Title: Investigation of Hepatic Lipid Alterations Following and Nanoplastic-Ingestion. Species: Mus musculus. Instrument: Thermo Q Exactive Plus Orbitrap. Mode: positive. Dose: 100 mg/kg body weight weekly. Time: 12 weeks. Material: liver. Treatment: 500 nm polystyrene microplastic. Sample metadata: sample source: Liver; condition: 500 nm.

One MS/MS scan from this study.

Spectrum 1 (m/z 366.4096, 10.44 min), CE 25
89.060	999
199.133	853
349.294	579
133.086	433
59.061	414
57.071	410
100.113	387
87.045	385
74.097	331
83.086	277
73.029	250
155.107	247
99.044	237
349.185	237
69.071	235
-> By mass alone: 100.113 C6H14N+, 99.044 C5H7O2+, 89.060 C4H9O2+, 87.045 C4H7O2+, 83.086 C6H11+, 74.097 C4H12N+, 73.029 C3H5O2+, 69.071 C5H9+, 59.061 C2H7N2+.
